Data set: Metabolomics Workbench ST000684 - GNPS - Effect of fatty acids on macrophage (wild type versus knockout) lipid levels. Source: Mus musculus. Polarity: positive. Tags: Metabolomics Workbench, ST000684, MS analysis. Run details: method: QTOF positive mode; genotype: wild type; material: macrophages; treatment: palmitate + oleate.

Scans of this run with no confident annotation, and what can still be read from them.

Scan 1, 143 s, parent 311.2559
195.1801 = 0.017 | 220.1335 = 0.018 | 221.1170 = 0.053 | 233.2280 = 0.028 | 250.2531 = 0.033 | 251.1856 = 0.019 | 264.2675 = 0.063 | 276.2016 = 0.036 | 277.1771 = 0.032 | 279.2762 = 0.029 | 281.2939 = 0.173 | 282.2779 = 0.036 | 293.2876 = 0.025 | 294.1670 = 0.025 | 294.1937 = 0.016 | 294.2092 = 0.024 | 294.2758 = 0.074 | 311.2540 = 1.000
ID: Ion formula probably C17H36NaO3+. This ion alone may not settle the call.

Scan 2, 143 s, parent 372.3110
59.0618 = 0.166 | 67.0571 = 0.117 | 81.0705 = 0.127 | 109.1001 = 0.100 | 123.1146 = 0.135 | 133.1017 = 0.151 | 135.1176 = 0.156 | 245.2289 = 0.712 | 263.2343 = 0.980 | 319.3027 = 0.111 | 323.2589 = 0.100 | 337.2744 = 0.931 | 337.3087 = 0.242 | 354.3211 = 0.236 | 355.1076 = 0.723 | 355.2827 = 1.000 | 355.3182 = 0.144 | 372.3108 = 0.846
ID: Neutral losses: NH3 to 355.2827, H2O + NH3 to 337.2744. By mass alone: 135.1176 C10H15+, 133.1017 C10H13+, 81.0705 C6H9+.

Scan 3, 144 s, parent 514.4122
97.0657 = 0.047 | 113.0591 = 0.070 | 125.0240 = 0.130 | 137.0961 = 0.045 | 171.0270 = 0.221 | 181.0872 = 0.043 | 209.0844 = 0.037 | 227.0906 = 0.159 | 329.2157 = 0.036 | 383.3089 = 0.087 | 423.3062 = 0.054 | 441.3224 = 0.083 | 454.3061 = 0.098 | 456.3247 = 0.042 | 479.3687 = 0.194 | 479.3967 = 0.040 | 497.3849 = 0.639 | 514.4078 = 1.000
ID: Ion C29H56NO6+, likely [M+NH4]+ of C29H52O6; structure open. (p = 0.82).
Annotated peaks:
  97.0657 C6H9O+
  113.0591 C6H9O2+
  125.0240 C6H5O3+
  137.0961 C9H13O+
  227.0906 C11H15O5+
  441.3224 C25H45O6+ (C4H11N lost)
  497.3849 C29H53O6+ (NH3 lost)
  514.4078 C29H56NO6+ precursor

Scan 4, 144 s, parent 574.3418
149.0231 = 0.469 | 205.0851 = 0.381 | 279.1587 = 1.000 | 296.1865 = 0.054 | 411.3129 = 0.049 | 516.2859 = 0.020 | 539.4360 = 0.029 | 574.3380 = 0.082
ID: Ranked ion formulas (unconfirmed): C29H52NO8S+ (84% of fragment height).

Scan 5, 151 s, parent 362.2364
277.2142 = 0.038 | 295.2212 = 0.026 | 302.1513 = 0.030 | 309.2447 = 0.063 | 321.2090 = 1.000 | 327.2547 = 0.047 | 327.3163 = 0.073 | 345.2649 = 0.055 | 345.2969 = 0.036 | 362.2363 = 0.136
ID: Ranked ion formulas (unconfirmed): C18H36NO4S+ (39% of fragment height).

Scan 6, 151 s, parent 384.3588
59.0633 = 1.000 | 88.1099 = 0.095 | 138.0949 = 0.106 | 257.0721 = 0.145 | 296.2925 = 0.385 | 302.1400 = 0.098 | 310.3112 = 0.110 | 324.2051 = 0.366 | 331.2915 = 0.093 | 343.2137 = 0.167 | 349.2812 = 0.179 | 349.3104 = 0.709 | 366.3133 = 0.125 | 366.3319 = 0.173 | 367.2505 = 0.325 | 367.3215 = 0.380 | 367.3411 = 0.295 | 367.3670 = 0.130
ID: Ion formula probably C22H46N3O2+. A better scan would help confirm this.

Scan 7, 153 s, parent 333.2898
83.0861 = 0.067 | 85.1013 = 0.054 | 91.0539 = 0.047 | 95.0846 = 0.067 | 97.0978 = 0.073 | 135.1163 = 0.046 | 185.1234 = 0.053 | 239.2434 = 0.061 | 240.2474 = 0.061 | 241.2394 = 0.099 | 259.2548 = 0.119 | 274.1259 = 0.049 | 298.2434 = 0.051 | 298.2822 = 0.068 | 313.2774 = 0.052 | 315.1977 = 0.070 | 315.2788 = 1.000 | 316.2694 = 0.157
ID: Neutral losses: H2O to 315.2788. Ranked ion formulas (unconfirmed): C21H37N2O+ (50% of fragment height). Top candidate: [M+H]+ of C21H36N2O. Assuming C21H37N2O+: fragments: 315.2788 C21H35N2+, 135.1163 C10H15+, 95.0846 C7H11+, 91.0539 C7H7+, 85.1013 C6H13+, 83.0861 C6H11+.

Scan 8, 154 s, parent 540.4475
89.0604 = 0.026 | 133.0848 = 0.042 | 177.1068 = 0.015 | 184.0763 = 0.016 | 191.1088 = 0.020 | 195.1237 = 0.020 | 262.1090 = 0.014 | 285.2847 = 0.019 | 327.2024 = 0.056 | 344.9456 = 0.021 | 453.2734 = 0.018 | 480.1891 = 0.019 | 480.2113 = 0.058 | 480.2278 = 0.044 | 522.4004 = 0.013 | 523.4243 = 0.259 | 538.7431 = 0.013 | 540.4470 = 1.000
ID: Ion formula probably C28H62NO8+. A better scan would help confirm this.

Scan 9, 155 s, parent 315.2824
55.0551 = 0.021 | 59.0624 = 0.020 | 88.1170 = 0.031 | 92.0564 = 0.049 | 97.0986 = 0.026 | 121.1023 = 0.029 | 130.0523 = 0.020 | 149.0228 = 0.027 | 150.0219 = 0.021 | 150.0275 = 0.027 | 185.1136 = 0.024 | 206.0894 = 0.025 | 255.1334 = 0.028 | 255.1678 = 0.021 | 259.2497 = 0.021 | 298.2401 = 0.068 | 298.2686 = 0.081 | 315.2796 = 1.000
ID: By mass alone: 55.0551 C4H7+.

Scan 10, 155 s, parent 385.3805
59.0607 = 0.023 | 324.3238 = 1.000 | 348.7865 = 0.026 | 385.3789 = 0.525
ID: Ranked ion formulas (unconfirmed): C23H49N2O2+ (53% of fragment height).

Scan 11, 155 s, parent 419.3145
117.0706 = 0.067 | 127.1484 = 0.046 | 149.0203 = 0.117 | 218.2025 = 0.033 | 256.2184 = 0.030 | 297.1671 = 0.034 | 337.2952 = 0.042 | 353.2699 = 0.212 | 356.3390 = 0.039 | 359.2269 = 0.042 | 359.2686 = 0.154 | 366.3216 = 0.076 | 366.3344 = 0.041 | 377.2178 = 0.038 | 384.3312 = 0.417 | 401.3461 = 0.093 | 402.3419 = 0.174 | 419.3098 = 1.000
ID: By mass alone: 127.1484 C9H19+, 117.0706 C9H9+.

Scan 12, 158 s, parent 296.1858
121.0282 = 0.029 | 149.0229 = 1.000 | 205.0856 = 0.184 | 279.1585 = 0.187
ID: [M+NH4]+ of C16H22O4; probably Dibutyl phthalate, CCCCOC(=O)c1ccccc1C(=O)OCCCC or a near isomer. (p = 0.90).
Structure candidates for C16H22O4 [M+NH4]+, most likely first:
  Dibutyl phthalate, CCCCOC(=O)c1ccccc1C(=O)OCCCC (45%)
  Diisobutyl phthalate, CC(C)COC(=O)c1ccccc1C(=O)OCC(C)C (3%)
  something else (52%)
Annotated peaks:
  149.0229 C8H5O3+ (C8H21NO lost)
  279.1585 C16H23O4+ (NH3 lost)

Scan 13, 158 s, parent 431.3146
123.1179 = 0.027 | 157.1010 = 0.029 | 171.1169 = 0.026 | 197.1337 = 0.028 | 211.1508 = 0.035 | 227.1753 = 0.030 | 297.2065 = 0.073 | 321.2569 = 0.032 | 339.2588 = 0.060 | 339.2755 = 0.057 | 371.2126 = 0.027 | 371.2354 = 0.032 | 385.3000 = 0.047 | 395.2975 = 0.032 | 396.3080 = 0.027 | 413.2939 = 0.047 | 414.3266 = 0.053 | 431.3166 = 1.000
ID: Ion formula probably C27H43O4+.

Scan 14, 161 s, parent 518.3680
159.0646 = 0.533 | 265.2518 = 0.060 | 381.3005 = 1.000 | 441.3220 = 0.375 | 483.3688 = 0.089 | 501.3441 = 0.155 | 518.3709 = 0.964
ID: [M+NH4]+ of C27H48O8; a weak lead is 2,3-diacetyloxypropyl 12-acetyloxyoctadecanoate, CCCCCCC(CCCCCCCCCCC(=O)OCC(COC(C)=O)OC(C)=O)OC(C)=O or something close to it. (p = 0.52).
Structure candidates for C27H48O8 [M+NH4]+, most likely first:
  2,3-diacetyloxypropyl 12-acetyloxyoctadecanoate, CCCCCCC(CCCCCCCCCCC(=O)OCC(COC(C)=O)OC(C)=O)OC(C)=O (39%)
  1,3-diacetyloxypropan-2-yl 12-acetyloxyoctadecanoate, CCCCCCC(CCCCCCCCCCC(=O)OC(COC(C)=O)COC(C)=O)OC(C)=O (7%)
  2,3-diacetyloxypropyl 10-acetyloxyoctadecanoate, CCCCCCCCC(CCCCCCCCC(=O)OCC(COC(C)=O)OC(C)=O)OC(C)=O (4%)
  something else (50%)
Annotated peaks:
  159.0646 C7H11O4+
  265.2518 C18H33O+
  381.3005 C23H41O4+ (C4H11NO4 lost)
  441.3220 C25H45O6+ (C2H7NO2 lost)
  501.3441 C27H49O8+ (NH3 lost)
  518.3709 C27H52NO8+ precursor

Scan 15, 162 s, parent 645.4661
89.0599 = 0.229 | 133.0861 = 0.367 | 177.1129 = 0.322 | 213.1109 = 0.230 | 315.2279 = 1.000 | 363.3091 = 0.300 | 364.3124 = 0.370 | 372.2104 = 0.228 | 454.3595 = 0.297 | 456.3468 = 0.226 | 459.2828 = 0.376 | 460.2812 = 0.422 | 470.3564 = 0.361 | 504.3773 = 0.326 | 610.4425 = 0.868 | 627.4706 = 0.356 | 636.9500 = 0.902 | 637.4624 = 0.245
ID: By mass alone: 133.0861 C6H13O3+, 89.0599 C4H9O2+. Possible markers: 133.0861 (polyethylene glycol unit), 89.0599 (polyethylene glycol unit).

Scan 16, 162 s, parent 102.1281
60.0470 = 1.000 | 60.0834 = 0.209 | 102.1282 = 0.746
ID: Ion formula probably C6H16N+.

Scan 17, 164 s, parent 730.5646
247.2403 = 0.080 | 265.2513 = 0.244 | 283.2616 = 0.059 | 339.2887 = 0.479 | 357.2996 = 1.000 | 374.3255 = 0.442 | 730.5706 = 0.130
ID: Ranked ion formulas (unconfirmed): C44H76NO7+ (100% of fragment height); C41H80NO7S+ (100% of fragment height).

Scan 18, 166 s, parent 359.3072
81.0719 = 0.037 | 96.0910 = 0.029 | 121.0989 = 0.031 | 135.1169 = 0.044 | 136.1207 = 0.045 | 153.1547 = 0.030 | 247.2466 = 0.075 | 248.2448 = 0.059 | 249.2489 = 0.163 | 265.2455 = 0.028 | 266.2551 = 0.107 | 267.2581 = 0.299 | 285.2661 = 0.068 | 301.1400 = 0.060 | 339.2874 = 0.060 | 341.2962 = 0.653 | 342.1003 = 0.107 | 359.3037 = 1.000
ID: Neutral losses: H2O to 341.2962. By mass alone: 135.1169 C10H15+.

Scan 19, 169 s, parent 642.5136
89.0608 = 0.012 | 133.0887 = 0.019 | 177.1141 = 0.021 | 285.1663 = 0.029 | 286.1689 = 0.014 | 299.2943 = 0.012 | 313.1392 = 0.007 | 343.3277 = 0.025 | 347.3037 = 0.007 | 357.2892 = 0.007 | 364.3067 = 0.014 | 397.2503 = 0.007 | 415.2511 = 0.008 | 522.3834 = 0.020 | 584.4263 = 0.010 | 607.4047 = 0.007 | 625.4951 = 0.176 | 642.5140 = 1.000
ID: Composition C33H72NO10+; not identified further. A better scan would help confirm this.

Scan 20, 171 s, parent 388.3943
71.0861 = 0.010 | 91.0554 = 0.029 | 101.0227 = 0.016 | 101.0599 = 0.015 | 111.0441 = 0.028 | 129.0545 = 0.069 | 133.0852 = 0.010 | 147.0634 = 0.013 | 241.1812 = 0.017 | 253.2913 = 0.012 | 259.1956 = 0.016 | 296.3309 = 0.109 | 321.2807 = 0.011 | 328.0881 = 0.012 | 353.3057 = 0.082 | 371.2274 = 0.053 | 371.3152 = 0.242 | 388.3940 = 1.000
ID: Composition C27H50N+; not identified further.

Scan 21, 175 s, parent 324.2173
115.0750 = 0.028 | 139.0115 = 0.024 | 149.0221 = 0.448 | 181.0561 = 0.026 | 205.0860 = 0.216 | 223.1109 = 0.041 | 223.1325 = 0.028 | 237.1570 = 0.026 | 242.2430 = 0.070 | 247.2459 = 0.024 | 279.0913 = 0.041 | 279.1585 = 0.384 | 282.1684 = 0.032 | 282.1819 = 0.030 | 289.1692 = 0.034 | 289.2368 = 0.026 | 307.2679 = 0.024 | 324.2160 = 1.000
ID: Ion formula probably C18H30NO4+. A better scan would help confirm this.

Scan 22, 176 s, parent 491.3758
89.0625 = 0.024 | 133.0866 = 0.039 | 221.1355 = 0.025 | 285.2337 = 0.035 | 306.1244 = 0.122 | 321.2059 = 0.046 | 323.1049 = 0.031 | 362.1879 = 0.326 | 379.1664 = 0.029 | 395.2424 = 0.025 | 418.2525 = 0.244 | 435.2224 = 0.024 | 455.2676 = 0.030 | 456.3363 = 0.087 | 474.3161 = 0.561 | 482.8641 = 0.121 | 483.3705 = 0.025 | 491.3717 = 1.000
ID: Neutral losses: H2O + NH3 to 456.3363. By mass alone: 133.0866 C6H13O3+.

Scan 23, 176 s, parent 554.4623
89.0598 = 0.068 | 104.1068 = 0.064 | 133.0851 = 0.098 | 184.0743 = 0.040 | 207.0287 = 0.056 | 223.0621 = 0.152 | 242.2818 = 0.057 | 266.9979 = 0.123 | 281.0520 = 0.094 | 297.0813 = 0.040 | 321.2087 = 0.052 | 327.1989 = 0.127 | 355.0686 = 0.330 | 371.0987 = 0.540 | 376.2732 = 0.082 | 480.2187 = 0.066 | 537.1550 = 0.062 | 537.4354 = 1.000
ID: Likely siloxane background ion. (p = 0.95)

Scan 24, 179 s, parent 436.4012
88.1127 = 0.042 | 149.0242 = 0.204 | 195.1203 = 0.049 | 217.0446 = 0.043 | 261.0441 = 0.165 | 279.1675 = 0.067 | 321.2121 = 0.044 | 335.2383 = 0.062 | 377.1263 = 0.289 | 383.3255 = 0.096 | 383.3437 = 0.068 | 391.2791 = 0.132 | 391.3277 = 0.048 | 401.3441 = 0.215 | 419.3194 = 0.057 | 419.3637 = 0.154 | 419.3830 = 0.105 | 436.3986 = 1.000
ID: By mass alone: 88.1127 C5H14N+.

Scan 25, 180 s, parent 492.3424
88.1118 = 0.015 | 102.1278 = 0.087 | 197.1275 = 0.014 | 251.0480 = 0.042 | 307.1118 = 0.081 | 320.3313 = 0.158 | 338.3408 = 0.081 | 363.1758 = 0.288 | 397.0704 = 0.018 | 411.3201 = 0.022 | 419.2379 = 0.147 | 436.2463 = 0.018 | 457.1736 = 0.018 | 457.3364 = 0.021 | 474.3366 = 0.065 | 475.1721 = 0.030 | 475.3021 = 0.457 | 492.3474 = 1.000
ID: Ion formula probably C25H51NO6P+. A better scan would help confirm this.
